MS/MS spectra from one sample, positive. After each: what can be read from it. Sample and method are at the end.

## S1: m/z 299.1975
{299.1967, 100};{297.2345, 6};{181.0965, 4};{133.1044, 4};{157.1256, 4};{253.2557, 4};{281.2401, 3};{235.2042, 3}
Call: Composition C18H28NaO2+; not identified further. Another ion of the same compound would help confirm this. Retention time: 6.6 min.

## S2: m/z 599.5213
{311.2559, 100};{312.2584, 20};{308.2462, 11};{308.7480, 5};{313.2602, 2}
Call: Tentative composition C34H72NaO6+. (p = 0.66). Retention time: 6.9 min.

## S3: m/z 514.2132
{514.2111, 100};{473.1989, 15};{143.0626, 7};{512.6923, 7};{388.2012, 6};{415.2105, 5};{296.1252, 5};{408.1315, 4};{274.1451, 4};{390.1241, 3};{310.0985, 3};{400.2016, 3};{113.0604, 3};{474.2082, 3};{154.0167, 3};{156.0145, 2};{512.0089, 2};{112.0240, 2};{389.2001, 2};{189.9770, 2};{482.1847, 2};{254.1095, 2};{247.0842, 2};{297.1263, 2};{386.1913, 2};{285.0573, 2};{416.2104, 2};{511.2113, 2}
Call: Mass differences fit CH4O to 482.1847. Retention time: 4.9 min.

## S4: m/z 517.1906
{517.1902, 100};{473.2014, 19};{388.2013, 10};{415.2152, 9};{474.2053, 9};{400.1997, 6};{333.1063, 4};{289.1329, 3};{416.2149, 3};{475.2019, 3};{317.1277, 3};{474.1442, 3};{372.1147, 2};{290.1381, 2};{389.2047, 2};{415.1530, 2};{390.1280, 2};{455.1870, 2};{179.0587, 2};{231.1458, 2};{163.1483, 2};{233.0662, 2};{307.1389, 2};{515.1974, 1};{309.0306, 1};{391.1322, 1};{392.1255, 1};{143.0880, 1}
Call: Mass differences fit CO2 to 473.2014. Small ions: 163.1483 C12H19+. Retention time: 4.8 min.

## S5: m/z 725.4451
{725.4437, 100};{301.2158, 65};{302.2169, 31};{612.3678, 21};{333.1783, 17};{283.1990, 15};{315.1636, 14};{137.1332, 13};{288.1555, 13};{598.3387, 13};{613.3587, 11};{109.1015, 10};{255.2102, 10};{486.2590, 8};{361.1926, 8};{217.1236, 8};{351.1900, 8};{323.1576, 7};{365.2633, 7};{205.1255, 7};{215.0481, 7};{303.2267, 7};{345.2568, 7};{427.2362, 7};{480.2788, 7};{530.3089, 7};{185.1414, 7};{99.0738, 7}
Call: Small ions: 109.1015 C8H13+. Retention time: 6.7 min.

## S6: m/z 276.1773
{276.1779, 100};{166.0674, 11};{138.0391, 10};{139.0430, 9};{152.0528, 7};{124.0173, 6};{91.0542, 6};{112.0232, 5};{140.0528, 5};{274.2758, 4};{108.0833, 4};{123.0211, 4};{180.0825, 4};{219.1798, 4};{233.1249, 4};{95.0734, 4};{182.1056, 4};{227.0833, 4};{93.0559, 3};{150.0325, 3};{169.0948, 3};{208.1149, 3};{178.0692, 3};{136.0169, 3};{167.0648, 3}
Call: Mass differences fit C5H8 to 208.1149. Small ions: 91.0542 C7H7+. Retention time: 3.5 min.

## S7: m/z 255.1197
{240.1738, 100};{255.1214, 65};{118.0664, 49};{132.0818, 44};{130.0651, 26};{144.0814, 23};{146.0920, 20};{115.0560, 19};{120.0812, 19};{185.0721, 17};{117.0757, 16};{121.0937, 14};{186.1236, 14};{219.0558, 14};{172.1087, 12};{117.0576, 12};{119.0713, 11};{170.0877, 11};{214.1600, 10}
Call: Small ions: 130.0651 C9H8N+. Retention time: 2.9 min.

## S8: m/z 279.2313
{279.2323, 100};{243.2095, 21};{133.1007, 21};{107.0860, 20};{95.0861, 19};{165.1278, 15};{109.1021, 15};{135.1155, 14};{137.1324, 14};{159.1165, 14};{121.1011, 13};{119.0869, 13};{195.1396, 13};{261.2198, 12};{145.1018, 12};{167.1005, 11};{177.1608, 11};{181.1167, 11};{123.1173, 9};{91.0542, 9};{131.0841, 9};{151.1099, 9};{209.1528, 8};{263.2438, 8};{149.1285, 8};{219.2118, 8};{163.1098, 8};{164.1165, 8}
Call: Composition C18H31O2+; not identified further. Retention time: 7.3 min.

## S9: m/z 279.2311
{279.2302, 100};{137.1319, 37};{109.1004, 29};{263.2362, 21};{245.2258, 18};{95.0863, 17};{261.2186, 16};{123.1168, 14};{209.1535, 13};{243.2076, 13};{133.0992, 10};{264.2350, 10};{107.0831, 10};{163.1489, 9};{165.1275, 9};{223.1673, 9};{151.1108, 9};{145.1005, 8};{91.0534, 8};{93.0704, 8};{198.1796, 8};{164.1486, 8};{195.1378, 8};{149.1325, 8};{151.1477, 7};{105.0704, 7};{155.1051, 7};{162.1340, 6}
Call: Composition C18H31O2+; not identified further. Retention time: 7.2 min.

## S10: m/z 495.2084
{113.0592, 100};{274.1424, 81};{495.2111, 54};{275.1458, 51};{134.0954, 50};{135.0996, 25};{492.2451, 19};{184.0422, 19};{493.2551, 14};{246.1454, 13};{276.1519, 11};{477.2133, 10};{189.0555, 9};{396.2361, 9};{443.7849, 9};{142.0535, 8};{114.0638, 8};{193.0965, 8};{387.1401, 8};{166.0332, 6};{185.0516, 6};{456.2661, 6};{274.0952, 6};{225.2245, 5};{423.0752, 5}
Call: Small ions: 134.0954 C9H12N+. Retention time: 5.3 min.

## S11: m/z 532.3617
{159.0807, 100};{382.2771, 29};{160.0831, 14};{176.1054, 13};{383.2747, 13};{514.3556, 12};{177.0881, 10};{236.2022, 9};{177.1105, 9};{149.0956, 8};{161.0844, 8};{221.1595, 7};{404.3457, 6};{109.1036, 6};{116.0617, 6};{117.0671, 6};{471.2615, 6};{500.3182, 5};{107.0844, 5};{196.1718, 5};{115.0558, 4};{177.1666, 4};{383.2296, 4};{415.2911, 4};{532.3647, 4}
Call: Tentative composition C31H50NO6+. A better scan would help confirm this. (p = 0.73). Retention time: 6.8 min.
Peaks:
107.0844 = C8H11+
149.0956 = C10H13O+
159.0807 = C11H11O+
532.3647 = C31H50NO6+ (precursor)

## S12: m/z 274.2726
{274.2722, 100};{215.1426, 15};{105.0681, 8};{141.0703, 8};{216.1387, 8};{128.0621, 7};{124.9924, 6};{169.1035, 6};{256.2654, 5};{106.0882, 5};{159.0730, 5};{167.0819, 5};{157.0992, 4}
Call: Tentative composition C16H36NO2+. A better scan would help confirm this. Retention time: 3.3 min.

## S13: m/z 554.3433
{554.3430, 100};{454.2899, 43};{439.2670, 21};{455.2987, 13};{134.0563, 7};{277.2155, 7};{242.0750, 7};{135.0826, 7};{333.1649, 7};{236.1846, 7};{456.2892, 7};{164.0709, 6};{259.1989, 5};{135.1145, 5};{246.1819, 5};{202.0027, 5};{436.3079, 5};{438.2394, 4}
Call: Tentative composition C31H49NNaO6+. Another ion of the same compound would help confirm this. (p = 0.72). Retention time: 6.8 min.
Peaks:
134.0563 = C6H9NNaO+
164.0709 = C9H10NO2+
236.1846 = C11H26NO4+
246.1819 = C14H25NNaO+
277.2155 = C18H29O2+
333.1649 = C17H26NaO5+
439.2670 = C25H38NNaO4+•
454.2899 = C26H41NNaO4+
455.2987 = C26H42NNaO4+•
554.3430 = C31H49NNaO6+ (precursor)

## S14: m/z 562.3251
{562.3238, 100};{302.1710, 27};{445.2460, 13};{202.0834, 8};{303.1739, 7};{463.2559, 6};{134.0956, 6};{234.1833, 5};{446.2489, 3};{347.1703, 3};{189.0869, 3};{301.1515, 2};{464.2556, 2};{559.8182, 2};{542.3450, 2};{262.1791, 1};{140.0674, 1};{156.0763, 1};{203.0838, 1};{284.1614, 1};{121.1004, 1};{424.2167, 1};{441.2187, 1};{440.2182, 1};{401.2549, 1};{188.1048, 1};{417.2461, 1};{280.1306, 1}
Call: Ion C31H45N3NaO5+, likely [M+Na]+ of C31H45N3O5; structure open. Another ion of the same compound would help confirm this. (p = 0.89). Retention time: 5.8 min.
Peaks:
121.1004 = C9H13+
134.0956 = C9H12N+
140.0674 = C5H11NNaO2+
156.0763 = C6H10N3O2+
189.0869 = C7H13N2O4+
202.0834 = C10H13NNaO2+
262.1791 = C16H24NO2+
284.1614 = C16H23NNaO2+
301.1515 = C15H22N2NaO3+
347.1703 = C20H24N2NaO2+
562.3238 = C31H45N3NaO5+ (precursor)

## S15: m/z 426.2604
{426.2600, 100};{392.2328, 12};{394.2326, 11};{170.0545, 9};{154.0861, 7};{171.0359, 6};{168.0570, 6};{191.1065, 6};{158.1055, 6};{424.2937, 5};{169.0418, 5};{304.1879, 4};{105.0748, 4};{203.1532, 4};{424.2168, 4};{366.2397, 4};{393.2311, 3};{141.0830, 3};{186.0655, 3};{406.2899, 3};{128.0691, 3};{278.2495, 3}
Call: Mass differences fit CH4O to 394.2326, C2H4O2 to 366.2397. Small ions: 154.0861 C8H12NO2+. Retention time: 6.3 min.

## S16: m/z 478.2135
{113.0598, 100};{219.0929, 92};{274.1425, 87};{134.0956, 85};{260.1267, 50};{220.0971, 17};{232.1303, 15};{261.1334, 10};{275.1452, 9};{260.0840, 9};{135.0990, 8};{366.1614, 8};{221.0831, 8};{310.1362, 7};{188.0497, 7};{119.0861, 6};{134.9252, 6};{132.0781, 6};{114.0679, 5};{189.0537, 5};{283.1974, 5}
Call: Small ions: 134.0956 C9H12N+, 113.0598 C6H9O2+. Retention time: 4.5 min.

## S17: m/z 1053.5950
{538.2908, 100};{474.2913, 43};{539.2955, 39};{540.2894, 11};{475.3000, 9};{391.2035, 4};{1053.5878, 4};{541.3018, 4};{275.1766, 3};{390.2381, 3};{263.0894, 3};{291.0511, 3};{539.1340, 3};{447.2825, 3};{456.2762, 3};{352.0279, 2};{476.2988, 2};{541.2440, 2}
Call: Tentative composition C50H90N6NaO12S2+. Another ion of the same compound would help confirm this. Much of the strong signal is not assigned to this ion. Retention time: 3.3 min.

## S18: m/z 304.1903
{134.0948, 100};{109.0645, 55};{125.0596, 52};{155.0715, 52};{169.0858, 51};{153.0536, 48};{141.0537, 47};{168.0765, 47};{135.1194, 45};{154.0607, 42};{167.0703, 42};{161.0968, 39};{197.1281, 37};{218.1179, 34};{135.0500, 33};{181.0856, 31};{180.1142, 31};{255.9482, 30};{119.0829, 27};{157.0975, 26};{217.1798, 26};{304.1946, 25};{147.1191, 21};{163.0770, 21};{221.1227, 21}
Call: Tentative composition C18H26NO3+. Retention time: 5.9 min.

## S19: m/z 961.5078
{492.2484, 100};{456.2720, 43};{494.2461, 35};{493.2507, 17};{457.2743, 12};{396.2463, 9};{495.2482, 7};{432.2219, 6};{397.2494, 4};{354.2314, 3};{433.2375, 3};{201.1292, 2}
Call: [2M+Na]+ of C25H40ClNO5; best candidate, uncertain: Luquilloamide F, CC(=O)OC1C(C)C(C)(O)C(C(=CCl)CCNC(=O)CCC=CC(C)(C)C)C(=O)C1(C)C. Another ion of the same compound would help confirm this. (p = 0.54). Retention time: 5.4 min.

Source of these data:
Organism or sample type: Alcyonacea (coral)
Instrument: maXis 4G
Preparation in this study: Extracts analysed on a maXis 4G Q-TOF mass spectrometer.
Run details: material: coral extract; method: maXis 4G, LC-MS/MS
Study: SIO coral
Repository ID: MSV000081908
